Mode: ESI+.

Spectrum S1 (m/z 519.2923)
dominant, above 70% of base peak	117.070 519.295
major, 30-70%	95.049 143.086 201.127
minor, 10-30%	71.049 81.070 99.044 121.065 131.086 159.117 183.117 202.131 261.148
Tentative composition C27H44NaO8+. A better scan would help confirm this. Estimated probability 0.74. RT 4.7 min.
Peak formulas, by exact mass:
71.049 C4H7O+
81.070 C6H9+
95.049 C6H7O+
99.044 C5H7O2+
117.070 C9H9+
121.065 C8H9O+
131.086 C10H11+
143.086 C11H11+
159.117 C12H15+
183.117 C14H15+
201.127 C14H17O+
261.148 C16H21O3+
519.295 C27H44NaO8+ (precursor)

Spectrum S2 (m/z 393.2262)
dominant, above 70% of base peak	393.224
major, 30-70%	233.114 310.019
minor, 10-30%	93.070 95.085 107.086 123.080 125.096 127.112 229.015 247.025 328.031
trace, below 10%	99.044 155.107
Ion C20H34NaO6+, likely [M+Na]+ of C20H34O6; structure open. Estimated probability 0.82. RT 4.7 min.
Peak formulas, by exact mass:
93.070 C7H9+
95.085 C7H11+
99.044 C5H7O2+
107.086 C8H11+
123.080 C8H11O+
125.096 C8H13O+
127.112 C8H15O+
155.107 C9H15O2+
233.114 C12H18NaO3+ (C8H16O3 lost)
393.224 C20H34NaO6+ (precursor)

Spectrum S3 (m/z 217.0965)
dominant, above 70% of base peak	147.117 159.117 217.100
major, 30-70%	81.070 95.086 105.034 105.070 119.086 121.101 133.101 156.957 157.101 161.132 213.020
Fragments with one fitting formula: 133.101 C10H13+, 121.101 C9H13+, 119.086 C9H11+, 105.070 C8H9+, 95.086 C7H11+, 81.070 C6H9+. RT 4.7 min.

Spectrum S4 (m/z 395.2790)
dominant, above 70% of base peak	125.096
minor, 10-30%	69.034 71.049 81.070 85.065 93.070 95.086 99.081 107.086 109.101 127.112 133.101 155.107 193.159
The ion is C23H39O5+. A better scan would help confirm this. Estimated probability 0.96. RT 4.7 min.
Peak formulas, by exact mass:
69.034 C4H5O+
71.049 C4H7O+
81.070 C6H9+
85.065 C5H9O+
93.070 C7H9+
95.086 C7H11+
99.081 C6H11O+
107.086 C8H11+
109.101 C8H13+
125.096 C8H13O+
127.112 C8H15O+
133.101 C10H13+
155.107 C9H15O2+
193.159 C13H21O+

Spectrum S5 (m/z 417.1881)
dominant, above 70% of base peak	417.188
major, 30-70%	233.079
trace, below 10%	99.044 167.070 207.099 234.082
Tentative composition C21H30NaO7+. Estimated probability 0.82. RT 4.7 min.
Peak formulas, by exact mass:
167.070 C9H11O3+
207.099 C10H16NaO3+
233.079 C11H14NaO4+ (C10H16O3 lost)
417.188 C21H30NaO7+ (precursor)

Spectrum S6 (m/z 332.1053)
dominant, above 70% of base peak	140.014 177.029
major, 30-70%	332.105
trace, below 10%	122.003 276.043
Tentative composition C12H24NNaO4PS+. Estimated probability 0.52. RT 4.7 min.
Peak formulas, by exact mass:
177.029 C4H11NaO4P+ (C8H13NS lost)
332.105 C12H24NNaO4PS+ (precursor)

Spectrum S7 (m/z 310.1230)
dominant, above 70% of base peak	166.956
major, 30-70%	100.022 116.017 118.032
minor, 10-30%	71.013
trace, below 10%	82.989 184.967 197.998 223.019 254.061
Ion C12H25NO4PS+, likely [M+H]+ of C12H24NO4PS; structure open. Estimated probability 0.82. RT 4.8 min.
Peak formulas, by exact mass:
82.989 H4O3P+
100.022 C4H6NS+
116.017 C4H6NOS+ (C8H19O3P lost)
118.032 C4H8NOS+ (C8H17O3P lost)
166.956 C3H4O4PS+ (C9H21N lost)
223.019 C7H12O4PS+ (C5H13N lost)

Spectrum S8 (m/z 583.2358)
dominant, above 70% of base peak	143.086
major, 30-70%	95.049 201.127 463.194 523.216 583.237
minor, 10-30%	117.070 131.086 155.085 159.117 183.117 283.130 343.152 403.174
Tentative composition C26H40NaO13+. Estimated probability 0.74. RT 4.8 min.
Peak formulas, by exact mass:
95.049 C6H7O+
117.070 C9H9+
131.086 C10H11+
143.086 C11H11+
155.085 C12H11+
159.117 C12H15+
183.117 C14H15+
201.127 C14H17O+
283.130 C16H20NaO3+
343.152 C18H24NaO5+
403.174 C20H28NaO7+ (C6H12O6 lost)
463.194 C22H32NaO9+ (C4H8O4 lost)
523.216 C24H36NaO11+ (C2H4O2 lost)
583.237 C26H40NaO13+ (precursor)

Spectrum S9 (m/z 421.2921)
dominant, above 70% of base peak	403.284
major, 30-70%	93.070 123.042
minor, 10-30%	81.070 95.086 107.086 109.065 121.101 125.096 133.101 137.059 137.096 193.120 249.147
Formula candidates: C23H42NaO5+ 0.42. Fragments with one fitting formula: 133.101 C10H13+, 125.096 C8H13O+, 121.101 C9H13+, 109.065 C7H9O+, 107.086 C8H11+, 95.086 C7H11+, 93.070 C7H9+, 81.070 C6H9+. RT 4.8 min.

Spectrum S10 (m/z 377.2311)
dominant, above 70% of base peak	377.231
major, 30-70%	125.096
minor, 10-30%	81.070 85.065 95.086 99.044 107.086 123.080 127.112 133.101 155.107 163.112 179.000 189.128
Tentative composition C22H33O5+. Estimated probability 0.84. RT 4.8 min.
Peak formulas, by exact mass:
81.070 C6H9+
85.065 C5H9O+
95.086 C7H11+
99.044 C5H7O2+
107.086 C8H11+
123.080 C8H11O+
125.096 C8H13O+
127.112 C8H15O+
133.101 C10H13+
155.107 C9H15O2+
163.112 C11H15O+
189.128 C13H17O+ (C9H16O4 lost)
377.231 C22H33O5+ (precursor)

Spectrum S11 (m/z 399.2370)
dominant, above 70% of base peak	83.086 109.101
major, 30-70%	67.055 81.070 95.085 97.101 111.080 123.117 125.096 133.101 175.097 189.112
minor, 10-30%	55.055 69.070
Ion C21H35O7+, likely [M+H]+ of C21H34O7; structure open. A better scan would help confirm this. Estimated probability 0.80. RT 4.8 min.
Peak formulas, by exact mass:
55.055 C4H7+
67.055 C5H7+
69.070 C5H9+
81.070 C6H9+
83.086 C6H11+
95.085 C7H11+
97.101 C7H13+
109.101 C8H13+
111.080 C7H11O+
123.117 C9H15+
125.096 C8H13O+
133.101 C10H13+
175.097 C8H15O4+
189.112 C9H17O4+

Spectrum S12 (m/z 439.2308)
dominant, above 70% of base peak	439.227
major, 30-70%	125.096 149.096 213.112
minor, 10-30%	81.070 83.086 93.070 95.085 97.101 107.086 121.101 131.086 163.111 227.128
Formula candidates: C23H35O8+ 0.32. Fragments with one fitting formula: 149.096 C10H13O+, 131.086 C10H11+, 125.096 C8H13O+, 121.101 C9H13+, 107.086 C8H11+, 97.101 C7H13+, 95.085 C7H11+, 93.070 C7H9+, 83.086 C6H11+, 81.070 C6H9+. RT 4.8 min.

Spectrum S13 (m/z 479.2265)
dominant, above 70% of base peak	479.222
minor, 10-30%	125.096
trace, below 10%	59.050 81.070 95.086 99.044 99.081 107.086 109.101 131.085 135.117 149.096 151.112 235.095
Fragments with one fitting formula: 151.112 C10H15O+, 149.096 C10H13O+, 135.117 C10H15+, 131.085 C10H11+, 125.096 C8H13O+, 109.101 C8H13+, 107.086 C8H11+, 99.081 C6H11O+, 99.044 C5H7O2+, 95.086 C7H11+, 81.070 C6H9+, 59.050 C3H7O+. RT 4.8 min.

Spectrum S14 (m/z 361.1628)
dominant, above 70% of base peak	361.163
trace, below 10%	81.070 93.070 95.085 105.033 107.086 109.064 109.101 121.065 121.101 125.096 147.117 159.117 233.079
Ion C18H26NaO6+, likely [M+Na]+ of C18H26O6; structure open. A better scan would help confirm this. Estimated probability 0.76. RT 4.8 min.
Peak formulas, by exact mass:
81.070 C6H9+
93.070 C7H9+
95.085 C7H11+
105.033 C7H5O+
107.086 C8H11+
109.064 C7H9O+
109.101 C8H13+
121.065 C8H9O+
121.101 C9H13+
125.096 C8H13O+
147.117 C11H15+
159.117 C12H15+
233.079 C11H14NaO4+ (C7H12O2 lost)
361.163 C18H26NaO6+ (precursor)

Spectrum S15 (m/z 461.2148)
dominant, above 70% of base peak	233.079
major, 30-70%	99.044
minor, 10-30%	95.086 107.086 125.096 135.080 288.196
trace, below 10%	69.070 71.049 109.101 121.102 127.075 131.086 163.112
Tentative composition C25H33O8+. This ion alone may not settle the call. RT 4.8 min.

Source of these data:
Acquired on: Q Exactive
Run type: blank
Method: C18 RP-UHPLC Q Exactive positive
Title: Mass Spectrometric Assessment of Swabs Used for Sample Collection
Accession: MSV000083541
